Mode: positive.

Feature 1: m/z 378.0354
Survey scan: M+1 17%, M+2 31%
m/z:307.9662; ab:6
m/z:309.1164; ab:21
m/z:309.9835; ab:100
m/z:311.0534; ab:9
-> Reads as inorganic or metal-containing ion. A better scan would help confirm this. RT = 48.9 min CE 35.

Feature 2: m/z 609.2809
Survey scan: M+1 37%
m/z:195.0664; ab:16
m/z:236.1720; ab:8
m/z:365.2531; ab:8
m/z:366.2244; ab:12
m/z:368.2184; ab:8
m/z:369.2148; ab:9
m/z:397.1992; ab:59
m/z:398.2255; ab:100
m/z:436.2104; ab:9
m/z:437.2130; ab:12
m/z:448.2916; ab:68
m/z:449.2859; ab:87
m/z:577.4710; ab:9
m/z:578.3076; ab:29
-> Tentative composition C33H41N2O9+. A better scan would help confirm this. RT = 48.9 min CE 35.

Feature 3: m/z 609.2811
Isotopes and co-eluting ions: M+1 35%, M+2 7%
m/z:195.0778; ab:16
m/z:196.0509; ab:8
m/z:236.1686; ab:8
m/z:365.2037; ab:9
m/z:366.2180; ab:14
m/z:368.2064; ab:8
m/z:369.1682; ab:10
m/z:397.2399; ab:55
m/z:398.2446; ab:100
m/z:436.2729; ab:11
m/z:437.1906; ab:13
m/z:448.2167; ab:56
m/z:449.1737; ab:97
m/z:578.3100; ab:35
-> [M+H]+ of C33H40N2O9; best candidate, uncertain: Reserpine, COC(=O)C1C2CC3c4[nH]c5cc(OC)ccc5c4CCN3CC2CC(OC(=O)c2cc(OC)c(OC)c(OC)c2)C1OC. A better scan would help confirm this. RT = 49.0 min CE 35.
Peak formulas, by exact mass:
- 195.0778 C9H11N2O3+
- 368.2064 C19H30NO6+
- 437.1906 C21H29N2O8+
Structure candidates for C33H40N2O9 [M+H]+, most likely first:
- Reserpine, COC(=O)C1C2CC3c4[nH]c5cc(OC)ccc5c4CCN3CC2CC(OC(=O)c2cc(OC)c(OC)c(OC)c2)C1OC 52%
- Methoserpidine, COC(=O)C1C2CC3c4[nH]c5ccc(OC)cc5c4CCN3CC2CC(OC(=O)c2cc(OC)c(OC)c(OC)c2)C1OC 17%
- other 31%

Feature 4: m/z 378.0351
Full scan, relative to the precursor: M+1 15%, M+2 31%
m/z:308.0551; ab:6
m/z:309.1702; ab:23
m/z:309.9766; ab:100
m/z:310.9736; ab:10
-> Reads as inorganic or metal-containing ion. A better scan would help confirm this. RT = 49.0 min CE 35.

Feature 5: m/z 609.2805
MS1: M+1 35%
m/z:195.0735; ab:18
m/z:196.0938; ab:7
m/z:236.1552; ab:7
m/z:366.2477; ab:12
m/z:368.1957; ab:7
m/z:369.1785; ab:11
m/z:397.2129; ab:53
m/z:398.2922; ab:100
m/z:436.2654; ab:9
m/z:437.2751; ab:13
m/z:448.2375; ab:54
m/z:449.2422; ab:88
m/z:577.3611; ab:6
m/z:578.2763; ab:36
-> Tentative composition C33H41N2O9+. A better scan would help confirm this. RT = 49.0 min CE 35.
Peak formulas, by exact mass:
- 449.2422 C27H33N2O4+

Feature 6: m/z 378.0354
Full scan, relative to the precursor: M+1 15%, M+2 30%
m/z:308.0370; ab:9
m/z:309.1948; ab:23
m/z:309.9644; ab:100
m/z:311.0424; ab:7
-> Reads as inorganic or metal-containing ion. A better scan would help confirm this. RT = 49.0 min CE 35.

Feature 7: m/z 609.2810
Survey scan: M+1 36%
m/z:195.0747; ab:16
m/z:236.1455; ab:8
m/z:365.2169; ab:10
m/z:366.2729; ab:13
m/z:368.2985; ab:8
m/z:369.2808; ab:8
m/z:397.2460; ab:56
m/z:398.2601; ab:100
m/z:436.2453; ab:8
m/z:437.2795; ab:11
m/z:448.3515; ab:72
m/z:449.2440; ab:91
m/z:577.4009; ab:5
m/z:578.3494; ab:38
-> [M+H]+ of C33H40N2O9; best candidate, uncertain: Reserpine, COC(=O)C1C2CC3c4[nH]c5cc(OC)ccc5c4CCN3CC2CC(OC(=O)c2cc(OC)c(OC)c(OC)c2)C1OC. A better scan would help confirm this. RT = 49.0 min CE 35.
Peak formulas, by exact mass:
- 195.0747 C9H11N2O3+
- 236.1455 C17H18N+
- 365.2169 C17H33O8+
- 369.2808 C25H37O2+
- 437.2795 C27H37N2O3+
Structure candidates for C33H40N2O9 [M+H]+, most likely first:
- Reserpine, COC(=O)C1C2CC3c4[nH]c5cc(OC)ccc5c4CCN3CC2CC(OC(=O)c2cc(OC)c(OC)c(OC)c2)C1OC 58%
- Methoserpidine, COC(=O)C1C2CC3c4[nH]c5ccc(OC)cc5c4CCN3CC2CC(OC(=O)c2cc(OC)c(OC)c(OC)c2)C1OC 6%
- other 36%

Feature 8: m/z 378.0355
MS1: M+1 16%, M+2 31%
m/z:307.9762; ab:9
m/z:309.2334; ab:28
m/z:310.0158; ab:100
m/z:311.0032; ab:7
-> Reads as inorganic or metal-containing ion. A better scan would help confirm this. RT = 49.0 min CE 35.

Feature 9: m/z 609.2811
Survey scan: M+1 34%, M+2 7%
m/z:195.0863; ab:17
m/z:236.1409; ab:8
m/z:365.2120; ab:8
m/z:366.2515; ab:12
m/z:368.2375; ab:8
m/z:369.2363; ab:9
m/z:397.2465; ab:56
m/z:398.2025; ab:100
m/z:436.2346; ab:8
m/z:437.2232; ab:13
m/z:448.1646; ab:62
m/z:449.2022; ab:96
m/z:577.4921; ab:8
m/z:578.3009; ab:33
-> [M+H]+ of C33H40N2O9; best candidate, uncertain: Reserpine, COC(=O)C1C2CC3c4[nH]c5cc(OC)ccc5c4CCN3CC2CC(OC(=O)c2cc(OC)c(OC)c(OC)c2)C1OC. A better scan would help confirm this. RT = 49.1 min CE 35.
Peak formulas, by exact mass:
- 195.0863 C7H15O6+
- 365.2120 C24H29O3+
- 368.2375 C27H30N+
- 369.2363 C19H33N2O5+
- 436.2346 C23H34NO7+
Structure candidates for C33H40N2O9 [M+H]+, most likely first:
- Reserpine, COC(=O)C1C2CC3c4[nH]c5cc(OC)ccc5c4CCN3CC2CC(OC(=O)c2cc(OC)c(OC)c(OC)c2)C1OC 58%
- Methoserpidine, COC(=O)C1C2CC3c4[nH]c5ccc(OC)cc5c4CCN3CC2CC(OC(=O)c2cc(OC)c(OC)c(OC)c2)C1OC 18%
- other 24%

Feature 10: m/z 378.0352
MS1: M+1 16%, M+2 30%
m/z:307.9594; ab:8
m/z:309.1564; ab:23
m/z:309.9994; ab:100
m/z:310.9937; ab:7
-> Reads as inorganic or metal-containing ion. A better scan would help confirm this. RT = 49.1 min CE 35.

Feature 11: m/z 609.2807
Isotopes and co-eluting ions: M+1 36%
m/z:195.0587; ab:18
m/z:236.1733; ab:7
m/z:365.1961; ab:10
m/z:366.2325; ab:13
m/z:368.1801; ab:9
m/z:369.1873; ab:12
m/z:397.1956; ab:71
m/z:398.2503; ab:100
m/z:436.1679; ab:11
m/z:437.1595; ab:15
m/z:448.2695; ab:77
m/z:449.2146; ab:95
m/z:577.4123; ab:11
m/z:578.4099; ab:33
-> [M+H]+ of C33H40N2O9; best candidate, uncertain: Reserpine, COC(=O)C1C2CC3c4[nH]c5cc(OC)ccc5c4CCN3CC2CC(OC(=O)c2cc(OC)c(OC)c(OC)c2)C1OC. A better scan would help confirm this. RT = 49.1 min CE 35.
Peak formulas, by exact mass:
- 365.1961 C20H29O6+
Structure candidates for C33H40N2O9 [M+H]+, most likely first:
- Reserpine, COC(=O)C1C2CC3c4[nH]c5cc(OC)ccc5c4CCN3CC2CC(OC(=O)c2cc(OC)c(OC)c(OC)c2)C1OC 58%
- Methoserpidine, COC(=O)C1C2CC3c4[nH]c5ccc(OC)cc5c4CCN3CC2CC(OC(=O)c2cc(OC)c(OC)c(OC)c2)C1OC 6%
- other 36%

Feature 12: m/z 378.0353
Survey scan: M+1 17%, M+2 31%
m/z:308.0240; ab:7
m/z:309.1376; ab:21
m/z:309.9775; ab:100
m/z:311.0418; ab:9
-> Reads as inorganic or metal-containing ion. A better scan would help confirm this. RT = 49.1 min CE 35.

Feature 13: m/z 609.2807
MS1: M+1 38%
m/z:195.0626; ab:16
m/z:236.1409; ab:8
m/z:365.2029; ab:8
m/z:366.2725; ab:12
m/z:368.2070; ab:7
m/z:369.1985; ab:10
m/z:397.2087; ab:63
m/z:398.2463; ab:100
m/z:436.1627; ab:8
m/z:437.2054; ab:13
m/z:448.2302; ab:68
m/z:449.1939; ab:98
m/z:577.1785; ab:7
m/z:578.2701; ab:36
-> [M+H]+ of C33H40N2O9; best candidate, uncertain: Reserpine, COC(=O)C1C2CC3c4[nH]c5cc(OC)ccc5c4CCN3CC2CC(OC(=O)c2cc(OC)c(OC)c(OC)c2)C1OC. RT = 49.1 min CE 35.
Peak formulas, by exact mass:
- 195.0626 C5H11N2O6+
- 365.2029 C26H25N2+
- 368.2070 C19H30NO6+
- 398.2463 C28H32NO+
- 437.2054 C25H29N2O5+
Structure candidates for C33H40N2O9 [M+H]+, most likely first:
- Reserpine, COC(=O)C1C2CC3c4[nH]c5cc(OC)ccc5c4CCN3CC2CC(OC(=O)c2cc(OC)c(OC)c(OC)c2)C1OC 56%
- Methoserpidine, COC(=O)C1C2CC3c4[nH]c5ccc(OC)cc5c4CCN3CC2CC(OC(=O)c2cc(OC)c(OC)c(OC)c2)C1OC 4%
- other 40%

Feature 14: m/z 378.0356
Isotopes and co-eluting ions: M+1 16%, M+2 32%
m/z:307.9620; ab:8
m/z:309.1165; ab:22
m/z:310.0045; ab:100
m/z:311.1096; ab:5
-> Reads as inorganic or metal-containing ion. A better scan would help confirm this. RT = 49.1 min CE 35.

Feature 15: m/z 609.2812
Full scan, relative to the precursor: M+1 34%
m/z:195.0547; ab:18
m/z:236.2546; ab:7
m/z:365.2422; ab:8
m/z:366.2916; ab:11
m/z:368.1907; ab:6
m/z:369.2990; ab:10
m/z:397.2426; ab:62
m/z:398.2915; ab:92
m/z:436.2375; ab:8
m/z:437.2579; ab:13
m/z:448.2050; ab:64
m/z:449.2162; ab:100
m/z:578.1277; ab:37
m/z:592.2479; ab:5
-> Tentative composition C33H41N2O9+. A better scan would help confirm this. RT = 49.2 min CE 35.

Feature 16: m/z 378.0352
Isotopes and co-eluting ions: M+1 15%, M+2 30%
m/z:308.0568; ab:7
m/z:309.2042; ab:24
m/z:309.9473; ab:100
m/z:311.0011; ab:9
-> Reads as inorganic or metal-containing ion. A better scan would help confirm this. RT = 49.2 min CE 35.

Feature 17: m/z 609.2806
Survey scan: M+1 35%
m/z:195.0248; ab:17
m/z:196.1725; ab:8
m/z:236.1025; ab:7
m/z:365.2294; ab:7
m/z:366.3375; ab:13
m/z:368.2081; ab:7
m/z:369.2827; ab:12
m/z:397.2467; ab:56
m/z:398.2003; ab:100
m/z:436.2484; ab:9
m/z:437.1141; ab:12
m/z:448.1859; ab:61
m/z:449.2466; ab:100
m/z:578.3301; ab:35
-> [M+H]+ of C33H40N2O9; best candidate, uncertain: Reserpine, COC(=O)C1C2CC3c4[nH]c5cc(OC)ccc5c4CCN3CC2CC(OC(=O)c2cc(OC)c(OC)c(OC)c2)C1OC. A better scan would help confirm this. RT = 49.2 min CE 35.
Peak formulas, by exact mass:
- 368.2081 C19H30NO6+
- 436.2484 C27H34NO4+
Structure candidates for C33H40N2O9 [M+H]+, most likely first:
- Reserpine, COC(=O)C1C2CC3c4[nH]c5cc(OC)ccc5c4CCN3CC2CC(OC(=O)c2cc(OC)c(OC)c(OC)c2)C1OC 52%
- Methoserpidine, COC(=O)C1C2CC3c4[nH]c5ccc(OC)cc5c4CCN3CC2CC(OC(=O)c2cc(OC)c(OC)c(OC)c2)C1OC 9%
- other 39%

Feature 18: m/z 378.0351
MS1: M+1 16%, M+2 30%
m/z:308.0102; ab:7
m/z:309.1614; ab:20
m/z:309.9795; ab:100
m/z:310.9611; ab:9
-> Reads as inorganic or metal-containing ion. RT = 49.2 min CE 35.

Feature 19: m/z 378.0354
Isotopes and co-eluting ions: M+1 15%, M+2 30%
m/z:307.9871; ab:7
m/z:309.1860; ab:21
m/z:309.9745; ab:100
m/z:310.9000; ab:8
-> Reads as inorganic or metal-containing ion. A better scan would help confirm this. RT = 49.2 min CE 35.

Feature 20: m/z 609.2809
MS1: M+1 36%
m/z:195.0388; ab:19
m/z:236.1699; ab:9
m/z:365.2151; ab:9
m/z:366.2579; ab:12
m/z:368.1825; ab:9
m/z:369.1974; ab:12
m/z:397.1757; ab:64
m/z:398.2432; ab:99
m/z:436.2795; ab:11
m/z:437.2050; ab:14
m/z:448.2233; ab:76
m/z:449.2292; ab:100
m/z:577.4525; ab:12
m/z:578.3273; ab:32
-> [M+H]+ of C33H40N2O9; best candidate, uncertain: Reserpine, COC(=O)C1C2CC3c4[nH]c5cc(OC)ccc5c4CCN3CC2CC(OC(=O)c2cc(OC)c(OC)c(OC)c2)C1OC. A better scan would help confirm this. RT = 49.2 min CE 35.
Peak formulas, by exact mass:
- 195.0388 C8H7N2O4+
- 365.2151 C17H33O8+
- 369.1974 C25H25N2O+
- 397.1757 C22H25N2O5+
- 437.2050 C25H29N2O5+
Structure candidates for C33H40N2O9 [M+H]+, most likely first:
- Reserpine, COC(=O)C1C2CC3c4[nH]c5cc(OC)ccc5c4CCN3CC2CC(OC(=O)c2cc(OC)c(OC)c(OC)c2)C1OC 53%
- Methoserpidine, COC(=O)C1C2CC3c4[nH]c5ccc(OC)cc5c4CCN3CC2CC(OC(=O)c2cc(OC)c(OC)c(OC)c2)C1OC 21%
- other 26%

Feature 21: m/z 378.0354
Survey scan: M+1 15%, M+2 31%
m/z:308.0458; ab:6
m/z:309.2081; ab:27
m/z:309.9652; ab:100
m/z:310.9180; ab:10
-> Reads as inorganic or metal-containing ion. RT = 49.3 min CE 35.

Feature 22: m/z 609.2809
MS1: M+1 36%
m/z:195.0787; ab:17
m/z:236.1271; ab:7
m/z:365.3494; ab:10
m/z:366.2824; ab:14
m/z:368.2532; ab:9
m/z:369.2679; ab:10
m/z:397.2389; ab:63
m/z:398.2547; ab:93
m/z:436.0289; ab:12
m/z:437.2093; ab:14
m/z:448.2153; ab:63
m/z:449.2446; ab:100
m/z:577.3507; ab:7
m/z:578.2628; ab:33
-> [M+H]+ of C33H40N2O9; best candidate, uncertain: Reserpine, COC(=O)C1C2CC3c4[nH]c5cc(OC)ccc5c4CCN3CC2CC(OC(=O)c2cc(OC)c(OC)c(OC)c2)C1OC. A better scan would help confirm this. RT = 49.3 min CE 35.
Peak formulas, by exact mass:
- 195.0787 C14H11O+
- 236.1271 C13H18NO3+
- 366.2824 C25H36NO+
- 397.2389 C25H33O4+
Structure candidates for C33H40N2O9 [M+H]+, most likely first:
- Reserpine, COC(=O)C1C2CC3c4[nH]c5cc(OC)ccc5c4CCN3CC2CC(OC(=O)c2cc(OC)c(OC)c(OC)c2)C1OC 52%
- Methoserpidine, COC(=O)C1C2CC3c4[nH]c5ccc(OC)cc5c4CCN3CC2CC(OC(=O)c2cc(OC)c(OC)c(OC)c2)C1OC 5%
- other 43%

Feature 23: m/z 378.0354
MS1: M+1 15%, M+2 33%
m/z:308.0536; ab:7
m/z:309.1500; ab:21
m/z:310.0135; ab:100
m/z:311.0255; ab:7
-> Reads as inorganic or metal-containing ion. A better scan would help confirm this. RT = 49.3 min CE 35.

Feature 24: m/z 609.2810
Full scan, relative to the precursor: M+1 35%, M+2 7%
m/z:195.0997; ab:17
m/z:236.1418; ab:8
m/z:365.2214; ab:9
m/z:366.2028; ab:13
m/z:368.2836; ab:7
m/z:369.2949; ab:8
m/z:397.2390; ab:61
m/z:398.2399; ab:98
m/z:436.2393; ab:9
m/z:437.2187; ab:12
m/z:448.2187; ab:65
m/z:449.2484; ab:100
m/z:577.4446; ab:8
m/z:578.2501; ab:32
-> [M+H]+ of C33H40N2O9; best candidate, uncertain: Reserpine, COC(=O)C1C2CC3c4[nH]c5cc(OC)ccc5c4CCN3CC2CC(OC(=O)c2cc(OC)c(OC)c(OC)c2)C1OC. A better scan would help confirm this. RT = 49.3 min CE 35.
Peak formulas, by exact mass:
- 195.0997 C11H15O3+
- 236.1418 C17H18N+
- 365.2214 C23H29N2O2+
- 397.2390 C25H33O4+
- 437.2187 C23H33O8+
Structure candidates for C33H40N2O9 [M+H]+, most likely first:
- Reserpine, COC(=O)C1C2CC3c4[nH]c5cc(OC)ccc5c4CCN3CC2CC(OC(=O)c2cc(OC)c(OC)c(OC)c2)C1OC 52%
- Methoserpidine, COC(=O)C1C2CC3c4[nH]c5ccc(OC)cc5c4CCN3CC2CC(OC(=O)c2cc(OC)c(OC)c(OC)c2)C1OC 11%
- COC(=O)C1C2CC3C4N=c5cc(OC)ccc5=C4CCN3CC2CC(OC(=O)c2cc(OC)c(OC)c(OC)c2)C1OC 3%
- other 34%

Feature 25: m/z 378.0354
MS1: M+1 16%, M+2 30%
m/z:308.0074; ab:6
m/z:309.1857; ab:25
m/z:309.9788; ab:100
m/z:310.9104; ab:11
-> Reads as inorganic or metal-containing ion. A better scan would help confirm this. RT = 49.3 min CE 35.

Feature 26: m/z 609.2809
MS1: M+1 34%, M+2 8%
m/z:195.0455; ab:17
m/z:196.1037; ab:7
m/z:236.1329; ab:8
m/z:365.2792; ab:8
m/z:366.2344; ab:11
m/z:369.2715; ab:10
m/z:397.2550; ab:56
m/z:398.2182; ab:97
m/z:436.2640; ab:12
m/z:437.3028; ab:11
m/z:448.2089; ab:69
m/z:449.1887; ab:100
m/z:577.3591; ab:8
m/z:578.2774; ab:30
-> [M+H]+ of C33H40N2O9; best candidate, uncertain: Reserpine, COC(=O)C1C2CC3c4[nH]c5cc(OC)ccc5c4CCN3CC2CC(OC(=O)c2cc(OC)c(OC)c(OC)c2)C1OC. A better scan would help confirm this. RT = 49.3 min CE 35.
Peak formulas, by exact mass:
- 195.0455 C13H7O2+
- 398.2182 C20H32NO7+
- 436.2640 C31H34NO+
- 449.1887 C22H29N2O8+
Structure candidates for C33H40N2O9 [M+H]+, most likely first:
- Reserpine, COC(=O)C1C2CC3c4[nH]c5cc(OC)ccc5c4CCN3CC2CC(OC(=O)c2cc(OC)c(OC)c(OC)c2)C1OC 58%
- Methoserpidine, COC(=O)C1C2CC3c4[nH]c5ccc(OC)cc5c4CCN3CC2CC(OC(=O)c2cc(OC)c(OC)c(OC)c2)C1OC 11%
- other 31%

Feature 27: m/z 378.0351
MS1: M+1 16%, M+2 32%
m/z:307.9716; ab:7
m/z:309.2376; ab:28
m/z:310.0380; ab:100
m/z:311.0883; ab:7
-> Reads as inorganic or metal-containing ion. A better scan would help confirm this. RT = 49.4 min CE 35.

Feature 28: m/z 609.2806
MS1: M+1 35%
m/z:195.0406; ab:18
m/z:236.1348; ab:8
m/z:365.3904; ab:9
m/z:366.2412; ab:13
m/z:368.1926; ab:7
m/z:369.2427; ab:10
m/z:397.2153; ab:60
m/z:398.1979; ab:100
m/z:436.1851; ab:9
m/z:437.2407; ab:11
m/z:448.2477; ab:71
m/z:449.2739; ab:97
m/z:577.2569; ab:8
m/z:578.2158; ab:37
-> [M+H]+ of C33H40N2O9; best candidate, uncertain: Reserpine, COC(=O)C1C2CC3c4[nH]c5cc(OC)ccc5c4CCN3CC2CC(OC(=O)c2cc(OC)c(OC)c(OC)c2)C1OC. A better scan would help confirm this. RT = 49.4 min CE 35.
Peak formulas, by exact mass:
- 195.0406 C8H7N2O4+
- 366.2412 C24H32NO2+
- 368.1926 C15H30NO9+
- 369.2427 C24H33O3+
- 398.1979 C23H28NO5+
- 448.2477 C28H34NO4+
- 577.2569 C32H37N2O8+ loss of CH4O
Structure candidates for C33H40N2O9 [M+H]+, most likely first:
- Reserpine, COC(=O)C1C2CC3c4[nH]c5cc(OC)ccc5c4CCN3CC2CC(OC(=O)c2cc(OC)c(OC)c(OC)c2)C1OC 52%
- Methoserpidine, COC(=O)C1C2CC3c4[nH]c5ccc(OC)cc5c4CCN3CC2CC(OC(=O)c2cc(OC)c(OC)c(OC)c2)C1OC 12%
- other 36%

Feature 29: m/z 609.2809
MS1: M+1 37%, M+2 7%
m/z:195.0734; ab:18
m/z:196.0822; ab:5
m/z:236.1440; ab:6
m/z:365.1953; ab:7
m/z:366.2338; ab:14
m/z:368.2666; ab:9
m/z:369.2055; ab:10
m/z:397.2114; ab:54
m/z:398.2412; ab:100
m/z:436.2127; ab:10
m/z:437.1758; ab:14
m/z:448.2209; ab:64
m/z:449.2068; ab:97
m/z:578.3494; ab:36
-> [M+H]+ of C33H40N2O9; best candidate, uncertain: Reserpine, COC(=O)C1C2CC3c4[nH]c5cc(OC)ccc5c4CCN3CC2CC(OC(=O)c2cc(OC)c(OC)c(OC)c2)C1OC. A better scan would help confirm this. RT = 49.4 min CE 35.
Peak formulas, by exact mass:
- 196.0822 C6H14NO6+
- 236.1440 C17H18N+
- 397.2114 C23H29N2O4+
- 436.2127 C26H30NO5+
Structure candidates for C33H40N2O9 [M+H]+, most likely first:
- Reserpine, COC(=O)C1C2CC3c4[nH]c5cc(OC)ccc5c4CCN3CC2CC(OC(=O)c2cc(OC)c(OC)c(OC)c2)C1OC 53%
- Methoserpidine, COC(=O)C1C2CC3c4[nH]c5ccc(OC)cc5c4CCN3CC2CC(OC(=O)c2cc(OC)c(OC)c(OC)c2)C1OC 21%
- other 26%

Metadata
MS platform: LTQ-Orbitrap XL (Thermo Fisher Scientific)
Sample: blank or medium control
Project: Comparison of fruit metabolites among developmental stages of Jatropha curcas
